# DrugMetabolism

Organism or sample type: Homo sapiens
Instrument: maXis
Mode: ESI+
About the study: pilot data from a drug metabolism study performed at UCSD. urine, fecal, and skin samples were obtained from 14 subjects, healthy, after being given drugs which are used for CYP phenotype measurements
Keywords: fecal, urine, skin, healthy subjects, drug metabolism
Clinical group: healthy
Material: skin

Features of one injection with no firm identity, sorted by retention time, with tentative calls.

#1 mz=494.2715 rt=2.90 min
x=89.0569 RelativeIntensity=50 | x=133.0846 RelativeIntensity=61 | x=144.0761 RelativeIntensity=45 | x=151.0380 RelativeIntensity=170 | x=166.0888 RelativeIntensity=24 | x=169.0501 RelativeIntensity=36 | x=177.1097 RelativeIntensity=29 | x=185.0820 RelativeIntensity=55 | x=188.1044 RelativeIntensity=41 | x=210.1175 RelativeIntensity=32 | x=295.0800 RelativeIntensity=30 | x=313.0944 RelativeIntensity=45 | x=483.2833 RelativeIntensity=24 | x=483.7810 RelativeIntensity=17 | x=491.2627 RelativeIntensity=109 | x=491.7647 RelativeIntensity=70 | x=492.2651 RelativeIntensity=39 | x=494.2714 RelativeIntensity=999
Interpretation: Tentative composition C26H40NO8+. This ion alone may not settle the call.
Assigned peaks: 295.0800 C14H15O7+ | 188.1044 C12H14NO+ | 177.1097 C8H17O4+ | 169.0501 C8H9O4+ | 151.0380 C8H7O3+ | 133.0846 C6H13O3+

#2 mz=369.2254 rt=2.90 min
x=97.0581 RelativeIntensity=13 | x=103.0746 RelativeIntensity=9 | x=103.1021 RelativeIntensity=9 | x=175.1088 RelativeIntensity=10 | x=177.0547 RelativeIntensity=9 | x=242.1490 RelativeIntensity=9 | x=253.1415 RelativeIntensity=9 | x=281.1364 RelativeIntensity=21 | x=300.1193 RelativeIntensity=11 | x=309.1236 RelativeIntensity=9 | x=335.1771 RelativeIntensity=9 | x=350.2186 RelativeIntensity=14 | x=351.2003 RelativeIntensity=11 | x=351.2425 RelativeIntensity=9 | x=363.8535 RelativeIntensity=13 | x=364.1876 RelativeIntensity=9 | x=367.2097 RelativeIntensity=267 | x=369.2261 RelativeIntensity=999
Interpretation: Candidate ion formulas, none certain: C20H33O6+ (score 0.20, explains 43%).

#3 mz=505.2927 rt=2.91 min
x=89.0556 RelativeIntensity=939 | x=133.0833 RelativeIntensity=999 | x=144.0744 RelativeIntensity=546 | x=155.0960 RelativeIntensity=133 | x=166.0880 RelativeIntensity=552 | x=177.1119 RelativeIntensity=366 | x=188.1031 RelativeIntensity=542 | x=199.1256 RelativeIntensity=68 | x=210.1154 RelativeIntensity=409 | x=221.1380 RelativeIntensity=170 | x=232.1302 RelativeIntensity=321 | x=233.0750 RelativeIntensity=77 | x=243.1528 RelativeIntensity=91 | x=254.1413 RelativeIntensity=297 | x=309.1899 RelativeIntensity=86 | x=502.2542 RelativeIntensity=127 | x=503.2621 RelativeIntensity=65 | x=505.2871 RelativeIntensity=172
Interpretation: Low-mass fragments fit 144.0744 C5H10N3O2+.

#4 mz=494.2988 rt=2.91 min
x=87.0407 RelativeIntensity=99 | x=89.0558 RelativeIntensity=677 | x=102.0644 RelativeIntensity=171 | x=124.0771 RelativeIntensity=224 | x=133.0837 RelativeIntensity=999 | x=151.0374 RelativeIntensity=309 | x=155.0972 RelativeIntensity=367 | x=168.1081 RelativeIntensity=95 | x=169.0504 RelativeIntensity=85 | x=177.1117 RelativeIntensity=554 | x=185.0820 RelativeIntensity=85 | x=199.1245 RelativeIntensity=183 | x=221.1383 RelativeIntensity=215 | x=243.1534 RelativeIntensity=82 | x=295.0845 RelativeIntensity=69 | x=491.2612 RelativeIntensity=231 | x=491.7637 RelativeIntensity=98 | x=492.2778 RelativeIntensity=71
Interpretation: Tentative composition C27H44NO5S+. This scan alone may not settle the call.
Assigned peaks: 151.0374 C8H7O3+

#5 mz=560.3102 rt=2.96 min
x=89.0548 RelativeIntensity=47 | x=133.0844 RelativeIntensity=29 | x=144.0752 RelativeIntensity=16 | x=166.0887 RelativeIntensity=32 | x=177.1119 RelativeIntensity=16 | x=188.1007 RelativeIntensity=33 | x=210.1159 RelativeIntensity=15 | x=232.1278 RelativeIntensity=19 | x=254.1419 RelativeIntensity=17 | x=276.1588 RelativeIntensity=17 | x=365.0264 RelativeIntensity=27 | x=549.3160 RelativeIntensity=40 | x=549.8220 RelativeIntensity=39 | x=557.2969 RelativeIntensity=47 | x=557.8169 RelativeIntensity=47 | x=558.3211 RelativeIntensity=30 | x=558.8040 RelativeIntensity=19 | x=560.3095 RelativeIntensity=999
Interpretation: Tentative composition C27H46NO11+. This scan alone may not settle the call.

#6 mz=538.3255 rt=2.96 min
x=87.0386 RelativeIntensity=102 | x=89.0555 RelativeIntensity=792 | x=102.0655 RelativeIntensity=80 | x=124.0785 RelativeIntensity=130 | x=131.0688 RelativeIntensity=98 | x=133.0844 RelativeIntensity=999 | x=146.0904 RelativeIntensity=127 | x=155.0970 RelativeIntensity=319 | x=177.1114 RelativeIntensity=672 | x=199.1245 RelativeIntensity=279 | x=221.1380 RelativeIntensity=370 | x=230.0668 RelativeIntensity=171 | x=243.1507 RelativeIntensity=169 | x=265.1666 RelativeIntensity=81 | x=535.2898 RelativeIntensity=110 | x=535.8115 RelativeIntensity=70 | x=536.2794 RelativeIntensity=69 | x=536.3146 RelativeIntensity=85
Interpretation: Low-mass fragments fit 146.0904 C5H12N3O2+.

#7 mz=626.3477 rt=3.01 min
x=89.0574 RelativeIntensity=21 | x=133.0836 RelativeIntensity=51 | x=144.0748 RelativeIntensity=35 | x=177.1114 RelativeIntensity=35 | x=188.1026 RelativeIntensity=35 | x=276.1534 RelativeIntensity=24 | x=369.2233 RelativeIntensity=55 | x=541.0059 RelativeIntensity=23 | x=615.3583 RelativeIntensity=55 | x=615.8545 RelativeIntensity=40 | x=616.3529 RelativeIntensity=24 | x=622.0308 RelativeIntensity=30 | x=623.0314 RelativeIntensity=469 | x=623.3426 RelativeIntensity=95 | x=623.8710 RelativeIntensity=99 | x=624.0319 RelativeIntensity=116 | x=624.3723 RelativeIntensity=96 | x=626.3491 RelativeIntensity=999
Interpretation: Tentative composition C32H52NO11+. This scan alone may not settle the call.

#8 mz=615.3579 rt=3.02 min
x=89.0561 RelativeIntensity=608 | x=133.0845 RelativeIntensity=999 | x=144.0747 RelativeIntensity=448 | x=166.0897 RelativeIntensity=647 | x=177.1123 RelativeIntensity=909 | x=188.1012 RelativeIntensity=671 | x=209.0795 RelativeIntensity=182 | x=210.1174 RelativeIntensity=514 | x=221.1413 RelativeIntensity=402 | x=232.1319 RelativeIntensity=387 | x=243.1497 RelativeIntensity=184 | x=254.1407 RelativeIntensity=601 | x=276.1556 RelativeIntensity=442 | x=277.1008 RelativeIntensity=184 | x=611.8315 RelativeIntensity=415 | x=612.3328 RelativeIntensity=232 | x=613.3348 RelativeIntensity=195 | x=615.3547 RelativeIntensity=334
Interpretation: Low-mass fragments fit 144.0747 C5H10N3O2+.

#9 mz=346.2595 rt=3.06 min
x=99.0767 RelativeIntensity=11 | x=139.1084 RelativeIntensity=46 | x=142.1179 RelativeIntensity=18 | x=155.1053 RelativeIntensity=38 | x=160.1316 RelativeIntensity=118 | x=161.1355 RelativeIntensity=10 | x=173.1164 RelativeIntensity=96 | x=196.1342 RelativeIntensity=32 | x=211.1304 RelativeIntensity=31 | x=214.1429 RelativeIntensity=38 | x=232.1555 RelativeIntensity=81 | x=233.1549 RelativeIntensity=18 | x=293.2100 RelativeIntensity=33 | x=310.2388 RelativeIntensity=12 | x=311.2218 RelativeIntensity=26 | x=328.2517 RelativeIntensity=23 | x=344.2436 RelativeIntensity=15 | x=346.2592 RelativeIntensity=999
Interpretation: C18H36NO5+; most likely C18H35NO5 as [M+H]+. No structure assigned.
Assigned peaks: 346.2592 C18H36NO5+ precursor | 311.2218 C18H31O4+ | 310.2388 C18H32NO3+ | 293.2100 C18H29O3+ | 233.1549 C15H21O2+ | 232.1555 C11H22NO4+ | 214.1429 C11H20NO3+ | 173.1164 C9H17O3+ | 160.1316 C8H18NO2+ | 155.1053 C9H15O2+

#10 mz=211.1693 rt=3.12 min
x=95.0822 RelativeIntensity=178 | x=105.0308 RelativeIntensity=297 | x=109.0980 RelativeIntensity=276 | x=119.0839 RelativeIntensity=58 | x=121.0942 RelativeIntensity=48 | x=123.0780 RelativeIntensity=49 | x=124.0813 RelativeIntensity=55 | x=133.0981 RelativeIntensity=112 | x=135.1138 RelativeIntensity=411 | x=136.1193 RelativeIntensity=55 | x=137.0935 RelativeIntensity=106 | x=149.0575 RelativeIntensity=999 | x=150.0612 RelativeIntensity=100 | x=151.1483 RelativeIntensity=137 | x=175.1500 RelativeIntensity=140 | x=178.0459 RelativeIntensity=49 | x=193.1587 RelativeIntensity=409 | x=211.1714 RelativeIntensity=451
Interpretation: The ion is C13H23O2+. This scan alone may not settle the call. Some main peaks are unassigned, so the spectrum may be mixed.

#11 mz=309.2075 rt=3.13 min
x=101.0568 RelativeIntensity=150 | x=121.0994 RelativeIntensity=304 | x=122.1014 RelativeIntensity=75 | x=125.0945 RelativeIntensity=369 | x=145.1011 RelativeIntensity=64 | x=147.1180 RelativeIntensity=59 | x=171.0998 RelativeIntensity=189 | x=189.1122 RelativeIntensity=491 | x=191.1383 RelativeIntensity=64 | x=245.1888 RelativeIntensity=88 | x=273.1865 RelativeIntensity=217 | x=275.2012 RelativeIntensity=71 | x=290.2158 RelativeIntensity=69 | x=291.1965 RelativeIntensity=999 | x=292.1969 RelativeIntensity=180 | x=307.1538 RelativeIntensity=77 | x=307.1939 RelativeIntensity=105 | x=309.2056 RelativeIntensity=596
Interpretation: Tentative composition C18H29O4+.
Assigned peaks: 309.2056 C18H29O4+ precursor | 291.1965 C18H27O3+ | 273.1865 C18H25O2+ | 245.1888 C17H25O+ | 189.1122 C9H17O4+ | 171.0998 C9H15O3+ | 145.1011 C11H13+ | 125.0945 C8H13O+ | 121.0994 C9H13+

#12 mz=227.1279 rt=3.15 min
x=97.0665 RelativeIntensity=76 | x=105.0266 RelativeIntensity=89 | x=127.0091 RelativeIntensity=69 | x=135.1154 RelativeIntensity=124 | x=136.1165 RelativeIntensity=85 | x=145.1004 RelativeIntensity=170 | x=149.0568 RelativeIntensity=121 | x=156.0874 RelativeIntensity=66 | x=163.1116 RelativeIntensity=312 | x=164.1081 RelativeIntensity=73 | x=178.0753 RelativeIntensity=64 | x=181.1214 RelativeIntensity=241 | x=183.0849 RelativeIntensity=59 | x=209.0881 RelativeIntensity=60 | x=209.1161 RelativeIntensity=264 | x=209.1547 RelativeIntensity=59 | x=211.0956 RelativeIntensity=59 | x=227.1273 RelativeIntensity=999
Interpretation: The ion is C12H19O4+.

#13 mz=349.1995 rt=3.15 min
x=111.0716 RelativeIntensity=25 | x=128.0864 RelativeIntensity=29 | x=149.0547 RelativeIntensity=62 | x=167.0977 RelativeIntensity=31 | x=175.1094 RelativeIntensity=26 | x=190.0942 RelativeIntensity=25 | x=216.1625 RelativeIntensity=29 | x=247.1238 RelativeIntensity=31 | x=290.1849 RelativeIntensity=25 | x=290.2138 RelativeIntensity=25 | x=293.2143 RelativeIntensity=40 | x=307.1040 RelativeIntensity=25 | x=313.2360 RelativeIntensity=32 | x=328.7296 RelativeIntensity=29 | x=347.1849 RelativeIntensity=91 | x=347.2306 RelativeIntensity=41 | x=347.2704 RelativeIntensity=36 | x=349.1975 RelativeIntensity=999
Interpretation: The ion is C20H29O5+. This scan alone may not settle the call.

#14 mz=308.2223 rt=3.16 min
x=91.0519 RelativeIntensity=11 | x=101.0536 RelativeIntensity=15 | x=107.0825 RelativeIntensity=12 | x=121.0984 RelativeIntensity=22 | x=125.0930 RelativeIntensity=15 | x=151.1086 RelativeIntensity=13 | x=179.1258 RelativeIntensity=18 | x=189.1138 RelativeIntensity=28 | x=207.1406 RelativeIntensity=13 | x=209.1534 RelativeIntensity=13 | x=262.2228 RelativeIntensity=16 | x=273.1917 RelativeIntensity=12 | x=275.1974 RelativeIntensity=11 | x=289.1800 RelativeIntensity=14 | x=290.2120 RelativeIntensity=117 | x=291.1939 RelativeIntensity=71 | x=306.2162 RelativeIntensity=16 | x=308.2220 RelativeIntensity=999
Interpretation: Tentative composition C18H30NO3+.
Assigned peaks: 308.2220 C18H30NO3+ precursor | 291.1939 C18H27O3+ | 290.2120 C18H28NO2+ | 209.1534 C13H21O2+

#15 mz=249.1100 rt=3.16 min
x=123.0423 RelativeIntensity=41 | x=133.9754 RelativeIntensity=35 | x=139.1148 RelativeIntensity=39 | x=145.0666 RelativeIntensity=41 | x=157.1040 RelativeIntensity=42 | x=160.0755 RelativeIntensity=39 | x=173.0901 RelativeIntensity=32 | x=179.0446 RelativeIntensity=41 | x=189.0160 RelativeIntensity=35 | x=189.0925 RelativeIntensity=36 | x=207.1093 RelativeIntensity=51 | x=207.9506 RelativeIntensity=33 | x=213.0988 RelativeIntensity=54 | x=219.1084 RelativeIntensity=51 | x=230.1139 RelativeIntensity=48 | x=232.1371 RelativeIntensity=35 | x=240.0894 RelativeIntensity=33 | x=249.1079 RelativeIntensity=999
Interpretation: The ion is C12H18NaO4+. This ion alone may not settle the call.

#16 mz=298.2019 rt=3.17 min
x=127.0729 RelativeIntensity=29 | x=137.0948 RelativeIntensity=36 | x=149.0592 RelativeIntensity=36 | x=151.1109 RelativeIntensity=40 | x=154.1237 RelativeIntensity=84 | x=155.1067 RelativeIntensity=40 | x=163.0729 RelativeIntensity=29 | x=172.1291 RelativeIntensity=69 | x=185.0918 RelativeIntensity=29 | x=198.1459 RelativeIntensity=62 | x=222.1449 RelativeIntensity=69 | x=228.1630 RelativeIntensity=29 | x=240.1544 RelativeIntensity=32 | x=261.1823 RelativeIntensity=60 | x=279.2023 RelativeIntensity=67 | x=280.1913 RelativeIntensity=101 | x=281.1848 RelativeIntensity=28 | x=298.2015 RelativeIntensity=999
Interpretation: Tentative composition C16H28NO4+.

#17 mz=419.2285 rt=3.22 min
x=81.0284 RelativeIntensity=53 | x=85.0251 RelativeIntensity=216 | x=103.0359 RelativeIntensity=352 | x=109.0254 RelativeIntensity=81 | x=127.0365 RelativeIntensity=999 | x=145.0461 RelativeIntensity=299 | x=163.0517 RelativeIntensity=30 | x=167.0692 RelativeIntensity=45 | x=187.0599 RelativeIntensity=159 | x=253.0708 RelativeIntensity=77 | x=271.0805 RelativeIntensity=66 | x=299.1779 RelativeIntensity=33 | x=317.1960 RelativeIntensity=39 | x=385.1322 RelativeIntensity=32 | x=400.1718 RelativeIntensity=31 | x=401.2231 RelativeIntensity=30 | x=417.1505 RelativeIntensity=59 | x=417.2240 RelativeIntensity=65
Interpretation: Tentative composition C20H35O9+. This scan alone may not settle the call. Some main peaks are unassigned, so the spectrum may be mixed.

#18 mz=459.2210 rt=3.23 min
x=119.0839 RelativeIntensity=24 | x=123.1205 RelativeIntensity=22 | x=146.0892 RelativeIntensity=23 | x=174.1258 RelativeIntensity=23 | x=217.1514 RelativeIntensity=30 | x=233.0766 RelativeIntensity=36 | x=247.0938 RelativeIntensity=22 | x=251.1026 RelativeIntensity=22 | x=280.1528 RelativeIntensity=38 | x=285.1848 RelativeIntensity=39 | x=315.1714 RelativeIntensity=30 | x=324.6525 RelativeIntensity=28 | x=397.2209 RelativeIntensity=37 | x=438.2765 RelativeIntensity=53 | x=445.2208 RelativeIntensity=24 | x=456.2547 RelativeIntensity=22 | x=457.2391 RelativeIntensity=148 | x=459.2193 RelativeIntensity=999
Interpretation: The ion is C20H36NaO10+. This scan alone may not settle the call.

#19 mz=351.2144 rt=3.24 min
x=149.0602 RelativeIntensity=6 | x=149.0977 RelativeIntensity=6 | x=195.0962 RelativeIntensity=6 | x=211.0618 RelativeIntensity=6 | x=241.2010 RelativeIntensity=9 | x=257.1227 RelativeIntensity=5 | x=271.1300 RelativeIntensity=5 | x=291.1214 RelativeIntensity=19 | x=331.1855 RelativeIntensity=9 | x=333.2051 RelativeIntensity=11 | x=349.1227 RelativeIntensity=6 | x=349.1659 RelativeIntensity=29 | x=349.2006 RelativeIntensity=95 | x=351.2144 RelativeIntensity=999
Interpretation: C18H32NaO5+; most likely C18H32O5 as [M+Na]+. No structure assigned.

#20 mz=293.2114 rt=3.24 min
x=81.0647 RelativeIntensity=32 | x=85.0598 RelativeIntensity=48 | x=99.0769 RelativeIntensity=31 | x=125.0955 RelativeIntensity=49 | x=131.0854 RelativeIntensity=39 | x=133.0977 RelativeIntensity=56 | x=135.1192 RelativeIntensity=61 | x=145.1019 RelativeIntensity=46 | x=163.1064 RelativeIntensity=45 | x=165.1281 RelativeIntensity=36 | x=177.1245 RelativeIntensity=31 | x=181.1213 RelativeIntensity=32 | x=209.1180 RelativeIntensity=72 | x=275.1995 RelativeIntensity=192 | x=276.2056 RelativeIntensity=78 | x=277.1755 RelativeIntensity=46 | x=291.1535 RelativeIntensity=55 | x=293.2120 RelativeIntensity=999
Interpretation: The ion is C18H29O3+.

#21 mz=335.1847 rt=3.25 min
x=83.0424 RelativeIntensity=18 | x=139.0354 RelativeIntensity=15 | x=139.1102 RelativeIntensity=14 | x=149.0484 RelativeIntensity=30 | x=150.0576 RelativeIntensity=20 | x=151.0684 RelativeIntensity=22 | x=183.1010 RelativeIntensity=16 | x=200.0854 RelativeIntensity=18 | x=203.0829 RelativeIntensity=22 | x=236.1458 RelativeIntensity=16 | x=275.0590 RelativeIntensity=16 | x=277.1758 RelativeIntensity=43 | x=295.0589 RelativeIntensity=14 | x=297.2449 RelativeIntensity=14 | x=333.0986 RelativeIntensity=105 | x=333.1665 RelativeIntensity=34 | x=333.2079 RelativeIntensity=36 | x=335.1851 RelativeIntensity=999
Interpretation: Tentative composition C17H28NaO5+. This ion alone may not settle the call.

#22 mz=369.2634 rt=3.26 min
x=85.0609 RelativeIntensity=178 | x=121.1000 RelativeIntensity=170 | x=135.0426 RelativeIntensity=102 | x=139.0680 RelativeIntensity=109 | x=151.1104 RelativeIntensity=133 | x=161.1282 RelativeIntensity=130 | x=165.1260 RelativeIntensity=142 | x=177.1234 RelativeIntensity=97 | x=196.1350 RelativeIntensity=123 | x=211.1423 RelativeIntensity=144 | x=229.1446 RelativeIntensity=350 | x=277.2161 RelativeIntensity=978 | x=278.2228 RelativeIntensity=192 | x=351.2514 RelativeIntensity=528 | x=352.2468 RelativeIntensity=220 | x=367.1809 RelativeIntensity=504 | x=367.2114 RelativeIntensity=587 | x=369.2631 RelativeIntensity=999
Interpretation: Tentative composition C21H37O5+.
Assigned peaks: 369.2631 C21H37O5+ precursor | 351.2514 C21H35O4+ | 277.2161 C18H29O2+ | 229.1446 C12H21O4+ | 165.1260 C11H17O+ | 151.1104 C10H15O+ | 135.0426 C8H7O2+ | 121.1000 C9H13+

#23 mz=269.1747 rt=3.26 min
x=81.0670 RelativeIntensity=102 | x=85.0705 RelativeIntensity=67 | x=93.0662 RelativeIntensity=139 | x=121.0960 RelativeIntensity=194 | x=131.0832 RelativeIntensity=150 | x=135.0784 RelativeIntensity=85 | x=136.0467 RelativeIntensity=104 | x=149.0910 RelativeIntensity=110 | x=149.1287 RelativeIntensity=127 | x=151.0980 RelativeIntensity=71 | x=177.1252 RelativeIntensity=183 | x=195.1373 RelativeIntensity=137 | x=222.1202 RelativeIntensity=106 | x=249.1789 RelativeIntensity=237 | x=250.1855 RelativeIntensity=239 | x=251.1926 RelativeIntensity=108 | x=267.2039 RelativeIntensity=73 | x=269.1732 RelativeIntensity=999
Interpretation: The ion is C15H25O4+. This scan alone may not settle the call. Some main peaks are unassigned, so the spectrum may be mixed.

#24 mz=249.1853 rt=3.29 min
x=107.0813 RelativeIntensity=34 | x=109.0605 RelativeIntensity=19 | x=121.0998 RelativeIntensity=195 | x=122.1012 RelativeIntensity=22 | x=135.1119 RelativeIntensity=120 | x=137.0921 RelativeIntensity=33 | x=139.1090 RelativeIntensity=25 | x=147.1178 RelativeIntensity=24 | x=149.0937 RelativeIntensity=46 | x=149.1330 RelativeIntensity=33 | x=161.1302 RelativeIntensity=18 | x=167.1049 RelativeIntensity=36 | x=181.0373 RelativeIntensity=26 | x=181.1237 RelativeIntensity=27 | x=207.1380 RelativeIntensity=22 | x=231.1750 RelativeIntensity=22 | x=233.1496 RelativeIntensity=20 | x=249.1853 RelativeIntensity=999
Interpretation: Tentative composition C16H25O2+.

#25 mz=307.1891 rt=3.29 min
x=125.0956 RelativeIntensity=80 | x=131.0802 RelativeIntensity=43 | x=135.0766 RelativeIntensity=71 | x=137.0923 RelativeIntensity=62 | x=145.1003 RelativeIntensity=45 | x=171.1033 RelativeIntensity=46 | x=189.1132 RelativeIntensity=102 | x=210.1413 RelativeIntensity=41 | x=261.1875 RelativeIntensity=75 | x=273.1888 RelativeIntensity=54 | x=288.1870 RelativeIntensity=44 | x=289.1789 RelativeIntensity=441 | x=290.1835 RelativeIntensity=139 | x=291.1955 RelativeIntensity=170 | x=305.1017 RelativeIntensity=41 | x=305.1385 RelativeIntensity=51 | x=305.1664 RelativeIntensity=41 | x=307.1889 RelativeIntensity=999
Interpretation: Tentative composition C18H27O4+.
